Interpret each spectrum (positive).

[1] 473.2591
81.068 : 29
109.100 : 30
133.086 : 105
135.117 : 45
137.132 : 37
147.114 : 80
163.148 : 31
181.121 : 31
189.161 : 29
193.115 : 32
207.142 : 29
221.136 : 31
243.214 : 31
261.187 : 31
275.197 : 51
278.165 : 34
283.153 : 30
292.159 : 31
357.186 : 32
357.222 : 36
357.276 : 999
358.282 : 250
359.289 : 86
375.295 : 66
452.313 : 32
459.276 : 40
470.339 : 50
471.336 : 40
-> Ion formula probably C24H41O7S+. A better scan would help confirm this. Some main peaks are unassigned, so the spectrum may be mixed. Elutes at 275 s.

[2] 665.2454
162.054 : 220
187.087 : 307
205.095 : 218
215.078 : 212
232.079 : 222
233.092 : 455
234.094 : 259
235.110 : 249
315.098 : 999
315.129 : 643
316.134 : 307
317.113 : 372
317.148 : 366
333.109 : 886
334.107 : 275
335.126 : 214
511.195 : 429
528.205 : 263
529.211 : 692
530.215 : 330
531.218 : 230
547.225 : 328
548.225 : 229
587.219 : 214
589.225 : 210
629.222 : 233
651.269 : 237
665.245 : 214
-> Neutral losses: 2 H2O to 629.222. Elutes at 288 s.

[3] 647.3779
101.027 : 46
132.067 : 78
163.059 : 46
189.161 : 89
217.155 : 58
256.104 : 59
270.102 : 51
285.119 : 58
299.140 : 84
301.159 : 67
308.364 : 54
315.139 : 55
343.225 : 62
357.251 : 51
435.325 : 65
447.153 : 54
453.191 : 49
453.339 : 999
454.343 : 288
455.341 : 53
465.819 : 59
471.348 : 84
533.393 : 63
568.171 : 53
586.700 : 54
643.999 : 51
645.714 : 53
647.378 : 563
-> The ion is C36H55O10+. Elutes at 310 s.

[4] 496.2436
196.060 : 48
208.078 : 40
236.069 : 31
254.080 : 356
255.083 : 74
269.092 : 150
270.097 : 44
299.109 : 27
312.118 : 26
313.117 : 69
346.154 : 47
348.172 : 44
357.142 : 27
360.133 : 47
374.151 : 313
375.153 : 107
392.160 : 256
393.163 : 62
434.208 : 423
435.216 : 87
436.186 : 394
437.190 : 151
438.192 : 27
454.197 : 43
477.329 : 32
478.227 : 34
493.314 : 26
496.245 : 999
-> C27H34N3O6+; most likely C27H33N3O6 as [M+H]+. No structure assigned. Confidence 0.82. Elutes at 298 s.
Fragment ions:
  496.245 C27H34N3O6+ precursor
  478.227 C27H32N3O5+ (loss of H2O)
  454.197 C24H28N3O6+ (loss of C3H6)
  436.186 C24H26N3O5+ (loss of C3H8O)
  392.160 C22H22N3O4+ (loss of C5H12O2)
  374.151 C24H22O4+•
  360.133 C23H20O4+•
  357.142 C19H21N2O5+ (loss of C8H13NO)
  348.172 C26H22N+ (loss of CH12N2O6)
  313.117 C17H17N2O4+ (loss of C10H17NO2)
  269.092 C15H13N2O3+
  254.080 C15H12NO3+
  236.069 C15H10NO2+
  196.060 C9H10NO4+

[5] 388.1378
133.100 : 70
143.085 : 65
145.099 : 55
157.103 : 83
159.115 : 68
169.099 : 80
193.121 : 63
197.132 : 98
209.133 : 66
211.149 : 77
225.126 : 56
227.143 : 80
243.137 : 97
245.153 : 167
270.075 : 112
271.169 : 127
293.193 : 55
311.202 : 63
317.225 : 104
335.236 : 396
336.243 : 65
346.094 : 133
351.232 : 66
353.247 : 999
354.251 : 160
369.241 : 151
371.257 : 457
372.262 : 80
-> Fragments with one fitting formula: 143.085 C11H11+, 133.100 C10H13+. Elutes at 266 s.

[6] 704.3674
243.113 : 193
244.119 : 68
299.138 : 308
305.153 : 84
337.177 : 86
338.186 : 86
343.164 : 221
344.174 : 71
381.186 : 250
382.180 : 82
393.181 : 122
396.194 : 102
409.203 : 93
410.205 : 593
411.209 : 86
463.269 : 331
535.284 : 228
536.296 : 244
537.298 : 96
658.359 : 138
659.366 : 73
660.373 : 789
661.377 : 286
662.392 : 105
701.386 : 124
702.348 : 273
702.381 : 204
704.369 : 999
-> Neutral losses: CO2 to 660.373, CH2O2 to 658.359. Elutes at 243 s.

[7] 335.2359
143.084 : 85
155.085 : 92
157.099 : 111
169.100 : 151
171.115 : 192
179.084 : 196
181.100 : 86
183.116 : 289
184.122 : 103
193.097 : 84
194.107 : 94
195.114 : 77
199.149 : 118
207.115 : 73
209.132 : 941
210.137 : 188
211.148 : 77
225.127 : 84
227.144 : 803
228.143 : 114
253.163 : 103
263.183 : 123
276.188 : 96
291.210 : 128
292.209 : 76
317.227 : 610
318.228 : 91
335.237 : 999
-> The ion is C24H31O+. Another ion of the same compound would help confirm this. Elutes at 268 s.

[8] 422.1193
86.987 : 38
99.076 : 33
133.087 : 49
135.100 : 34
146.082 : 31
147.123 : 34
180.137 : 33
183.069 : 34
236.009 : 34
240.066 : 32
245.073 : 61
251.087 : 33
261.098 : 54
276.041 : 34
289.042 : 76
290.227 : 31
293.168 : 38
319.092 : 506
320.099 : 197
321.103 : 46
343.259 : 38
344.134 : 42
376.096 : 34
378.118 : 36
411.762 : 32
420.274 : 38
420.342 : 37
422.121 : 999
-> Fragments with one fitting formula: 147.123 C5H15N4O+, 135.100 C6H15O3+. Elutes at 292 s.

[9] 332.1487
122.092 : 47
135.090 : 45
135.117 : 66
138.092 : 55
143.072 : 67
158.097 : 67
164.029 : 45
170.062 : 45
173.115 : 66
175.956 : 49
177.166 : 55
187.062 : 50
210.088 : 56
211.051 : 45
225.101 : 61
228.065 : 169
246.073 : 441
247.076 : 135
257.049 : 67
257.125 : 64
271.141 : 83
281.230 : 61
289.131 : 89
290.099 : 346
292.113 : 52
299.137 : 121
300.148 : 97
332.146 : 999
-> Ion formula probably C18H22NO5+. Confidence 0.80. Elutes at 252 s.
Fragment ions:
  332.146 C18H22NO5+ precursor
  290.099 C15H16NO5+ (loss of C3H6)
  289.131 C16H19NO4+•
  257.125 C12H19NO5+•
  246.073 C13H12NO4+ (loss of C5H10O)
  228.065 C13H10NO3+ (loss of C5H12O2)
  210.088 C11H14O4+•
  187.062 C11H9NO2+•
  173.115 C9H17O3+ (loss of C9H5NO2)
  143.072 C10H9N+•
  138.092 C8H12NO+ (loss of C10H10O4)
  135.117 C10H15+ (loss of C8H7NO5)

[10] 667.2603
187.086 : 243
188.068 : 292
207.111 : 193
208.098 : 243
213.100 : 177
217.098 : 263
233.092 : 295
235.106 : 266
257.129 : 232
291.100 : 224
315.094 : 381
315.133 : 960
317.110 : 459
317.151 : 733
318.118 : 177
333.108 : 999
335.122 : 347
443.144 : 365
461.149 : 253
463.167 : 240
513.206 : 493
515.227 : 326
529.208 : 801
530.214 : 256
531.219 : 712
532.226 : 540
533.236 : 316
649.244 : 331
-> Neutral losses: H2O to 649.244. Elutes at 263 s.

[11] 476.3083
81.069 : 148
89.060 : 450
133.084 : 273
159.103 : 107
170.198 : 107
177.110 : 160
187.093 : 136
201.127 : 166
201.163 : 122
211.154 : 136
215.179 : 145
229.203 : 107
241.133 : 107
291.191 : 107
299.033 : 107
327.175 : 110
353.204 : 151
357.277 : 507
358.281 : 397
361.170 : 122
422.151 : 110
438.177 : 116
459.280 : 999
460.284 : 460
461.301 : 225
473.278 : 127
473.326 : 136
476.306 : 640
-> Neutral losses: NH3 to 459.280. Fragments with one fitting formula: 89.060 C4H9O2+, 81.069 C6H9+. Commonly read as 89.060 (polyethylene glycol unit), though other structures fit. Elutes at 277 s.

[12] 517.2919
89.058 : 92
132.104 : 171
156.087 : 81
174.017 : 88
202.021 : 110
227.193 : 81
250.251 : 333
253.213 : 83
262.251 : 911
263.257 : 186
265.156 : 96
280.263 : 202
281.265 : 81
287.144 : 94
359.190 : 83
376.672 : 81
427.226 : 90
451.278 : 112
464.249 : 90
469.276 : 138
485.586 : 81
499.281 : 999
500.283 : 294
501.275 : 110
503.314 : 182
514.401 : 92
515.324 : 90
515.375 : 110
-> Neutral losses: H2O to 499.281. Elutes at 312 s.

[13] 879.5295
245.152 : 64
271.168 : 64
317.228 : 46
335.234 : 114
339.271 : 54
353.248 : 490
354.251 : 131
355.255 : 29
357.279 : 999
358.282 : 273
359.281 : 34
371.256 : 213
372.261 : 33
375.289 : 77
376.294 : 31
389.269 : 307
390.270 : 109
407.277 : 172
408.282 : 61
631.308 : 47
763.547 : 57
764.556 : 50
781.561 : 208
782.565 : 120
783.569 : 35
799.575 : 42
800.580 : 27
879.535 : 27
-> Ion formula probably C48H79O12S+. Confidence 0.64. Elutes at 269 s.
Fragment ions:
  782.565 C48H78O8+•
  781.561 C48H77O8+ (loss of H2O4S)
  763.547 C45H79O7S+ (loss of C3O5)
  371.256 C24H35O3+
  353.248 C21H37O2S+
  339.271 C21H39OS+
  335.234 C24H31O+
  271.168 C18H23O2+
  245.152 C16H21O2+

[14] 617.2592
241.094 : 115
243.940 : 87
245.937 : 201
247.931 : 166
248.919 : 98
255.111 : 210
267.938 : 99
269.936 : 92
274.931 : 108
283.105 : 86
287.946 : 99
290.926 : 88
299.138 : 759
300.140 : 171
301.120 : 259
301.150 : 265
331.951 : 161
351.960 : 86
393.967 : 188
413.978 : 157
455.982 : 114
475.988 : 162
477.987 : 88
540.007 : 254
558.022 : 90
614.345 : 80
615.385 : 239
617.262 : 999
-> C33H37N4O8+; most likely C33H36N4O8 as [M+H]+. No structure assigned. Elutes at 298 s.

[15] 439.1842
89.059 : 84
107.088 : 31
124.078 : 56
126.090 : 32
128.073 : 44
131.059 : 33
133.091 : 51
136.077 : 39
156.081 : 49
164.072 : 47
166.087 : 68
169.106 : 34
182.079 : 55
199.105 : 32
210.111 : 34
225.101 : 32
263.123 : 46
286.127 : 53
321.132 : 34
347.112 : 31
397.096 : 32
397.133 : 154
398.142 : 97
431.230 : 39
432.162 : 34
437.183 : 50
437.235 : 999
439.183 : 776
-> Neutral losses: C3H6 to 397.133. Fragments with one fitting formula: 89.059 C4H9O2+. Elutes at 241 s.

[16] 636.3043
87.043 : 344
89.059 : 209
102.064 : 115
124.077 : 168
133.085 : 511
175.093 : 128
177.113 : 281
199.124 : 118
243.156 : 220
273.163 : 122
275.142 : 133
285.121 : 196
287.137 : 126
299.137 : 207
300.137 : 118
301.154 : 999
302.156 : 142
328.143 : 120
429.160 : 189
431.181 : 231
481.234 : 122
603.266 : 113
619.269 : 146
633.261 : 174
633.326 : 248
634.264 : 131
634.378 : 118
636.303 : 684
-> Fragments with one fitting formula: 102.064 C3H8N3O+, 89.059 C4H9O2+, 87.043 C4H7O2+. Commonly read as 89.059 (polyethylene glycol unit), though other structures fit. Elutes at 246 s.

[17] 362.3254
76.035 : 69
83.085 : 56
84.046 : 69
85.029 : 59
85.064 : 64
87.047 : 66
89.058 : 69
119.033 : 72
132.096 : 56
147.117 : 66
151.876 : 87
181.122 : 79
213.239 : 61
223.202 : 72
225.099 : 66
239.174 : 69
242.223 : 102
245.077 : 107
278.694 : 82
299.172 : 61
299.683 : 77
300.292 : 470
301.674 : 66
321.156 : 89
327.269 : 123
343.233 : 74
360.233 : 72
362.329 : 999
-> Fragments with one fitting formula: 147.117 C11H15+, 83.085 C6H11+. Elutes at 318 s.

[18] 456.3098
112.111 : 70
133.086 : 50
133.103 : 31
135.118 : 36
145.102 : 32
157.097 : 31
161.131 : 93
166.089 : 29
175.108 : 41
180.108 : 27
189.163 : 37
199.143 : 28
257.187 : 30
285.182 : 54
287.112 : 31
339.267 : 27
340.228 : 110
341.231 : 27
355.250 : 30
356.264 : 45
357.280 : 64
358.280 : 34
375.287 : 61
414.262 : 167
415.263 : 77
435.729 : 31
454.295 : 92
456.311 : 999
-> Neutral losses: C3H6 to 414.262. Fragments with one fitting formula: 112.111 C7H14N+. Elutes at 259 s.

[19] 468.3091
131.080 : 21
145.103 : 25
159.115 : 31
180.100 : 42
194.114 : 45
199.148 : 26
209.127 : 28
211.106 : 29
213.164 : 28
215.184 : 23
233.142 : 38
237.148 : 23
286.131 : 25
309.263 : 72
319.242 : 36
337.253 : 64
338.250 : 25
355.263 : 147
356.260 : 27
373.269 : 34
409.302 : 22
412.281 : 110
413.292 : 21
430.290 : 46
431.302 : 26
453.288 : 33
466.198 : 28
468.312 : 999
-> Ion formula probably C29H42NO4+. Confidence 0.57. Elutes at 262 s.
Fragment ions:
  468.312 C29H42NO4+ precursor
  430.290 C26H40NO4+ (loss of C3H2)
  413.292 C26H39NO3+•
  412.281 C26H38NO3+ (loss of C3H4O)
  373.269 C24H37O3+ (loss of C5H5NO)
  355.263 C24H35O2+ (loss of C5H7NO2)
  319.242 C24H31+ (loss of C5H11NO4)
  237.148 C14H21O3+
  199.148 C15H19+
  180.100 C10H14NO2+
  159.115 C12H15+

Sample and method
Organism: Homo sapiens
Instrument: maXis impact HD
Material: stool (fecal swab)
Method: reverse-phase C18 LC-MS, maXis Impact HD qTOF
Extract: 90% ethanol-water
Project: American Gut Phase 1 - Metabolomics
MassIVE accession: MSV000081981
